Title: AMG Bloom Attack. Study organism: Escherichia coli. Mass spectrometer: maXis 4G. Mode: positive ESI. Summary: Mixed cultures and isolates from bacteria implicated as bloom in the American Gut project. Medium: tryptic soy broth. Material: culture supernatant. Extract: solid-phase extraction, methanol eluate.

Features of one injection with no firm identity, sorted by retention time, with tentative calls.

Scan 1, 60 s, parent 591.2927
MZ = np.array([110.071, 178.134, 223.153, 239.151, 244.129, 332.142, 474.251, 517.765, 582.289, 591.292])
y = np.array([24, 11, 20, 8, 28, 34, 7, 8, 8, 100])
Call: Formula: undetermined. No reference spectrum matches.

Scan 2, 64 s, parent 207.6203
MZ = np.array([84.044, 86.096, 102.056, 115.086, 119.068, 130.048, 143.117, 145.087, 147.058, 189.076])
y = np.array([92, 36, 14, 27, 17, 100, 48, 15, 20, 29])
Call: Formula: undetermined. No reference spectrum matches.

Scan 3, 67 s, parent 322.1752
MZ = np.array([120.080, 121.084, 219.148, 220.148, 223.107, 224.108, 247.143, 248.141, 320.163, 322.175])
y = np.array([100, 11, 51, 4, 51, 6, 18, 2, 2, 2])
ann = ["C8H10N+", "", "C13H19N2O+ (loss of C3H5NO3)", "", "C11H15N2O3+ (loss of C5H9NO)", "", "C14H19N2O2+ (loss of C2H5NO2)", "", "", "C16H24N3O4+ precursor"]
Call: [M+H]+ of C16H23N3O4; probably Val-Phe-Gly, CC(C)C(N)C(=O)NC(Cc1ccccc1)C(=O)NCC(=O)O or a near isomer.
Candidates for C16H23N3O4 [M+H]+, with the chance of each: Val-Phe-Gly, CC(C)C(N)C(=O)NC(Cc1ccccc1)C(=O)NCC(=O)O, p=0.79 | something else, p=0.21

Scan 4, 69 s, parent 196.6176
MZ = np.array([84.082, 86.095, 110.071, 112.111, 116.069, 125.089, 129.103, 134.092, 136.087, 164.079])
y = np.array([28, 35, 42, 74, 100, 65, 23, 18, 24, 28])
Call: Formula: undetermined. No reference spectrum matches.

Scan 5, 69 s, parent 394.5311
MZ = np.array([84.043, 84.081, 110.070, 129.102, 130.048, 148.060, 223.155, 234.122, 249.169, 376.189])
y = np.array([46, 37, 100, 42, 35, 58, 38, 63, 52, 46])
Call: Low-mass fragments fit 84.081 C5H10N+. Formula: undetermined. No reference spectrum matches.

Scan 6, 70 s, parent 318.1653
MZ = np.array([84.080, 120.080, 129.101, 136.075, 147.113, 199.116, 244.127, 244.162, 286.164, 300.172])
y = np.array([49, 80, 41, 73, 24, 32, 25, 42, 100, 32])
ann = ["C5H10N+", "C8H10N+ (loss of C5H14N2O6)", "C6H13N2O+ (loss of C7H11NO5)", "C8H10NO+ (loss of C5H14N2O5)", "C6H15N2O2+ (loss of C7H9NO4)", "", "C10H18N3O4+ (loss of C3H6O2)", "", "", ""]
Call: Best ion formula, uncertain: C13H24N3O6+. This spectrum alone may not be enough to confirm it.
Candidates for C13H23N3O6 [M+H]+, with the chance of each: CC(N)C(=O)NC(CCC(=O)NC(C(=O)O)C(C)C)C(=O)O (in silico), p=0.13 | Ala-Glu-Val, CC(N)C(=O)NC(CCC(=O)O)C(=O)NC(C(=O)O)C(C)C, p=0.03 | something else, p=0.84

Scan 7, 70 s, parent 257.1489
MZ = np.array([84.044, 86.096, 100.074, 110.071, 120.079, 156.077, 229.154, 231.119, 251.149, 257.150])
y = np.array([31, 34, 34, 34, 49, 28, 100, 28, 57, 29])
ann = ["C4H6NO+ (loss of C8H15NO3)", "C5H12N+ (loss of C7H9NO4)", "C5H10NO+ (loss of C7H11NO3)", "", "C8H10N+ (loss of C4H11NO4)", "", "C11H21N2O3+ (loss of CO)", "", "", "C12H21N2O4+ precursor"]
Call: Best ion formula, uncertain: C12H21N2O4+.

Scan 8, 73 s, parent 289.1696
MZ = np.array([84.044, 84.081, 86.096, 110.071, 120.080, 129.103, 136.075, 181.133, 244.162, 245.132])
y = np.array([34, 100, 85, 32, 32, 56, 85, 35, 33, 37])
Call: Low-mass fragments fit 129.103 C6H13N2O+, 86.096 C5H12N+, 84.081 C5H10N+. Formula: undetermined. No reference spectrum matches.

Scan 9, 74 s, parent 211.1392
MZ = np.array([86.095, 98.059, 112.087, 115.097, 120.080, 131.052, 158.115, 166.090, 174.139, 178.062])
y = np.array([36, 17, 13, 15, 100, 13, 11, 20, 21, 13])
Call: Low-mass fragments fit 86.095 C5H12N+. Formula: undetermined. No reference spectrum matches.

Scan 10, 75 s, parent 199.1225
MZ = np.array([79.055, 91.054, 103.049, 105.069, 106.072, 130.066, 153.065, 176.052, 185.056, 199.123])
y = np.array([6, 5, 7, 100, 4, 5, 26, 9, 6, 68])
ann = ["C6H7+ (loss of C7H8N2)", "C7H7+ (loss of C6H8N2)", "", "C8H9+ (loss of C5H6N2)", "", "C9H8N+ (loss of C4H7N)", "", "", "", "C13H15N2+ precursor"]
Call: Likely formula C13H14N2 ([M+H]+, ion C13H15N2+). A better scan would help confirm this.

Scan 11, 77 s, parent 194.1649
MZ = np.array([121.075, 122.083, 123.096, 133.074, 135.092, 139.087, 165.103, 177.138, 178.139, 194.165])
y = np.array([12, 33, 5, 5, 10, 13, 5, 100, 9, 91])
ann = ["C7H9N2+ (loss of C4H11N)", "", "", "", "C8H11N2+ (loss of C3H9N)", "", "", "C11H17N2+ (loss of NH3)", "", "C11H20N3+ precursor"]
Call: Likely formula C11H19N3 ([M+H]+, ion C11H20N3+). A better scan would help confirm this.

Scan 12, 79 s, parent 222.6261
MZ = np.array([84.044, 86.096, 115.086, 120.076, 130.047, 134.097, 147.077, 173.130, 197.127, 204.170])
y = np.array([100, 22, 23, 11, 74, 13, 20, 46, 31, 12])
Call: Formula: undetermined. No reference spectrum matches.

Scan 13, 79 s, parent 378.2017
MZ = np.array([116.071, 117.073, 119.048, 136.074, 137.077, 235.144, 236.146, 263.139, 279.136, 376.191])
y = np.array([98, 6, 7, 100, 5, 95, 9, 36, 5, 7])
ann = ["C5H10NO2+", "", "C8H7O+", "C8H10NO+", "", "C13H19N2O2+ (loss of C6H9NO3)", "", "C14H19N2O3+ (loss of C5H9NO2)", "", ""]
Call: [M+H]+ of C19H27N3O5; probably Tyr-Val-Pro, CC(C)C(NC(=O)C(N)Cc1ccc(O)cc1)C(=O)N1CCCC1C(=O)O or a near isomer.
Candidates for C19H27N3O5 [M+H]+, with the chance of each: Tyr-Val-Pro, CC(C)C(NC(=O)C(N)Cc1ccc(O)cc1)C(=O)N1CCCC1C(=O)O, p=0.70 | Val-Tyr-Pro, CC(C)C(N)C(=O)NC(Cc1ccc(O)cc1)C(=O)N1CCCC1C(=O)O, p=0.12 | something else, p=0.18

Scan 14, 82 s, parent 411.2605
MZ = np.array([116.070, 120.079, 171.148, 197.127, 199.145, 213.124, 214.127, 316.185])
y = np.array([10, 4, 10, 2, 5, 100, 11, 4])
ann = ["C5H10NO2+", "", "C9H19N2O+", "", "C10H19N2O2+", "C10H17N2O3+ (loss of C10H18N2O2)", "", ""]
Call: [M+H]+ of C20H34N4O5; probably CC(C)C(N)C(=O)NC(C(=O)N1CCCC1C(=O)N1CCCC1C(=O)O)C(C)C or a near isomer. Class: Polypeptides.
Candidates for C20H34N4O5 [M+H]+, with the chance of each: CC(C)C(N)C(=O)NC(C(=O)N1CCCC1C(=O)N1CCCC1C(=O)O)C(C)C, p=0.77 | something else, p=0.23

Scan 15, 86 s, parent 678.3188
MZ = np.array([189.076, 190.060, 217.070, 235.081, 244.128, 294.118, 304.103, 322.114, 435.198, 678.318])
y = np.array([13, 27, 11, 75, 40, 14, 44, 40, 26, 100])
ann = ["", "C9H8N3O2+", "", "", "", "", "", "", "", "C29H44N9O10+ precursor"]
Call: Best ion formula, uncertain: C29H44N9O10+.

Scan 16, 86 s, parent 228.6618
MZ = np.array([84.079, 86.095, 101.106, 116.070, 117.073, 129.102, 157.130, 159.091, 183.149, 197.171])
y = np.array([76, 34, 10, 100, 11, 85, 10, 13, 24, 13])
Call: Formula: undetermined. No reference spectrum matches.

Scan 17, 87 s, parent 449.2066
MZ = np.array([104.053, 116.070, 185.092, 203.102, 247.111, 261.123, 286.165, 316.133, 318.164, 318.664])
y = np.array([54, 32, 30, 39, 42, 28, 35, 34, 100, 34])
ann = ["C4H10NS+", "C5H10NO2+", "C8H13N2O3+", "C8H15N2O4+", "C10H19N2O3S+", "", "C14H24NO5+ (loss of C4H9N3O2S)", "C13H22N3O4S+ (loss of C5H11NO3)", "", ""]
Call: Likely formula C18H32N4O7S ([M+H]+, ion C18H33N4O7S+). A better scan would help confirm this.
Candidates for C18H32N4O7S [M+H]+, with the chance of each: CSCCC(NC(=O)C(NC(=O)C(N)C(C)O)C(C)O)C(=O)N1CCCC1C(=O)O, p=0.38 | something else, p=0.62

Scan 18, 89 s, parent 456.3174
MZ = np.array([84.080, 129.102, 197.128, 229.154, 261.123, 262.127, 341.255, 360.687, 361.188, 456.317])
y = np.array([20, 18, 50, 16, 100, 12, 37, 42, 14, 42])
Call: Likely formula C22H41N5O5 ([M+H]+, ion C22H42N5O5+).

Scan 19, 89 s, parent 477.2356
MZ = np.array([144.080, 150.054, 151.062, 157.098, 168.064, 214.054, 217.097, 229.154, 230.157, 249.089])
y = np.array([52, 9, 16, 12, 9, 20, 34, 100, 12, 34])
ann = ["C10H10N+", "C8H8NO2+", "C6H7N4O+", "C7H13N2O2+", "C8H10NO3+", "C9H12NO3S+", "C12H13N2O2+", "C11H21N2O3+", "", ""]
Call: Likely formula C20H36N4O7S ([M+H]+, ion C20H37N4O7S+). A better scan would help confirm this.
Candidates for C20H36N4O7S [M+H]+, with the chance of each: CCC(C)C(NC(=O)C1CCCN1C(=O)C(CCS(C)=O)NC(=O)C(N)C(C)O)C(=O)O (in silico), p=0.07 | CC(C)CC(NC(=O)C1CCCN1C(=O)C(CCS(C)=O)NC(=O)C(N)C(C)O)C(=O)O (in silico), p=0.03 | something else, p=0.90

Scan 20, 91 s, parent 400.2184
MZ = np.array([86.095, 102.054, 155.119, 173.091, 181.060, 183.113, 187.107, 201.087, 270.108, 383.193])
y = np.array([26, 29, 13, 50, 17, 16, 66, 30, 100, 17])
ann = ["C5H12N+", "C4H8NO2+", "C8H15N2O+", "C7H13N2O3+", "C8H9N2O3+", "C9H15N2O2+", "C8H15N2O3+", "C8H13N2O4+ (loss of C9H17N3O2)", "C11H16N3O5+ (loss of C6H14N2O)", "C17H27N4O6+ (loss of NH3)"]
Call: Likely formula C17H29N5O6 ([M+H]+, ion C17H30N5O6+).

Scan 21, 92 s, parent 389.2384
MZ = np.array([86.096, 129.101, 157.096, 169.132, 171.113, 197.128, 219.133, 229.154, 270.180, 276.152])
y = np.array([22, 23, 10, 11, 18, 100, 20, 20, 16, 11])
ann = ["C5H12N+", "C6H13N2O+", "C7H13N2O2+", "C9H17N2O+", "C8H15N2O2+", "C10H17N2O2+ (loss of C7H16N2O4)", "C9H19N2O4+ (loss of C8H14N2O2)", "C11H21N2O3+ (loss of C6H12N2O3)", "C13H24N3O3+ (loss of C4H9NO3)", "C11H22N3O5+ (loss of C6H11NO)"]
Call: Best ion formula, uncertain: C17H33N4O6+.
Candidates for C17H32N4O6 [M+H]+, with the chance of each: CC(C)CC(N)C(=O)NCC(=O)NC(C(=O)NC(C(=O)O)C(C)O)C(C)C (in silico), p=0.06 | CC(N)C(=O)NC(C(=O)NC(C(=O)NC(C(=O)O)C(C)O)C(C)C)C(C)C, p=0.04 | CCC(C)C(N)C(=O)NCC(=O)NC(C(=O)NC(C(=O)O)C(C)O)C(C)C (in silico), p=0.03 | something else, p=0.87

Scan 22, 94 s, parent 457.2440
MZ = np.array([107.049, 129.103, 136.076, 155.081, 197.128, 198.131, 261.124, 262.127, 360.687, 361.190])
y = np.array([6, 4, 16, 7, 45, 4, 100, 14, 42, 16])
ann = ["C7H7O+", "C6H13N2O+", "C8H10NO+", "C7H11N2O2+", "C10H17N2O2+", "", "C14H17N2O3+ (loss of C10H16N2O2)", "", "", ""]
Call: Tentatively Mabetailiamide, CC(C)C1NC(=O)C2CCCN2C(=O)C(Cc2ccc(O)cc2)NC(=O)C2CCCN2C1=O or a related isomer (C24H32N4O5, [M+H]+).
Candidates for C24H32N4O5 [M+H]+, with the chance of each: Mabetailiamide, CC(C)C1NC(=O)C2CCCN2C(=O)C(Cc2ccc(O)cc2)NC(=O)C2CCCN2C1=O, p=0.55 | something else, p=0.45

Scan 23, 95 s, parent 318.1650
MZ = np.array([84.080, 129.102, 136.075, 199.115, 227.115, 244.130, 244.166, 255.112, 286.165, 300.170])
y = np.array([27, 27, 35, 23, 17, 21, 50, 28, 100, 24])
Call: Mass differences fit C2H2O3 to 244.166. Low-mass fragments fit 84.080 C5H10N+. Formula: undetermined. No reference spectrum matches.

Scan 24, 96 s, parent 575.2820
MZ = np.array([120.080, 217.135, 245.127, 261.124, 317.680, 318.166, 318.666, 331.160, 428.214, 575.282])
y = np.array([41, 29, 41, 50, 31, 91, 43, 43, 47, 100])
ann = ["C8H10N+", "C13H17N2O+", "C14H17N2O2+", "C14H17N2O3+", "", "C13H24N3O6+", "", "C13H23N4O6+", "", "C27H39N6O8+ precursor"]
Call: Likely formula C27H38N6O8 ([M+H]+, ion C27H39N6O8+).
Candidates for C27H38N6O8 [M+H]+, with the chance of each: NC(=O)CCC(NC(=O)C1CCCN1C(=O)C1CCCN1C(=O)C(N)Cc1ccccc1)C(=O)NC(CO)C(=O)O, p=0.48 | something else, p=0.52

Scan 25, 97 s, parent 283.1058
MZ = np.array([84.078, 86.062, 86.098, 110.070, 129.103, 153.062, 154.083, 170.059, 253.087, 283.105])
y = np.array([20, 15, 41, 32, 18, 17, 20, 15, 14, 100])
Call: Ion formula C14H16N2NaO3+; adduct and structure open. This ion alone may not settle the call.

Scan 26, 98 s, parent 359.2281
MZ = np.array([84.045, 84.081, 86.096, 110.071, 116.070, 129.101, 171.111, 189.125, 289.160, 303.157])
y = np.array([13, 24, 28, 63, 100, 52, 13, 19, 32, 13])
ann = ["C4H6NO+", "C5H10N+", "C5H12N+", "C5H8N3+", "C5H10NO2+", "C6H13N2O+", "C8H15N2O2+ (loss of C8H16N2O3)", "", "", ""]
Call: Best ion formula, uncertain: C16H31N4O5+. This ion alone may not settle the call.

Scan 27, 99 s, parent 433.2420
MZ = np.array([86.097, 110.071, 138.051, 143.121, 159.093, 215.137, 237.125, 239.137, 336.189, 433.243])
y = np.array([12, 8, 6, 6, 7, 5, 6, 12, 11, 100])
ann = ["C5H12N+", "C5H8N3+", "", "", "", "", "", "", "", "C20H34N4NaO5+ precursor"]
Call: Likely formula C20H34N4O5 ([M+Na]+, ion C20H34N4NaO5+). This ion alone may not settle the call.

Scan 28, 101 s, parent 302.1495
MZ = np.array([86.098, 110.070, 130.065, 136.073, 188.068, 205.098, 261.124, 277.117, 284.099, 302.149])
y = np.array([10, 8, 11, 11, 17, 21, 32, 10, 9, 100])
ann = ["", "C5H8N3+ (loss of C11H12O3)", "C9H8N+ (loss of C7H12N2O3)", "C3H10N3O3+ (loss of C13H10)", "", "C11H13N2O2+ (loss of C5H7NO)", "C14H17N2O3+ (loss of C2H3N)", "", "", "C16H20N3O3+ precursor"]
Call: Best ion formula, uncertain: C16H20N3O3+. A better scan would help confirm this.

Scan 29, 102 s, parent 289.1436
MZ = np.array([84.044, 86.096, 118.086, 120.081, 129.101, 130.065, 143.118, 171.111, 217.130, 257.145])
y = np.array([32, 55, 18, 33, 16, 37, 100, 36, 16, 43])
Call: Low-mass fragments fit 130.065 C9H8N+, 118.086 C5H12NO2+, 86.096 C5H12N+, 84.044 C4H6NO+. Formula: undetermined. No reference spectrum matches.

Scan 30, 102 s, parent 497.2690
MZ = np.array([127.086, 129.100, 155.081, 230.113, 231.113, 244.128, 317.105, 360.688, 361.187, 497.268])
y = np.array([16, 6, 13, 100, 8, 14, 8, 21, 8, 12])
ann = ["C6H11N2O+", "", "C7H11N2O2+", "C9H16N3O4+", "C13H15N2O2+", "C10H18N3O4+", "", "", "C18H25N4O4+ (loss of C4H12N2O3)", "C22H37N6O7+ precursor"]
Call: Tentatively CCC(C)C(NC(=O)C1CCCN1C(=O)CN)C(=O)N1CCCC1C(=O)NC(CC(N)=O)C(=O)O or a related isomer (C22H36N6O7, [M+H]+).
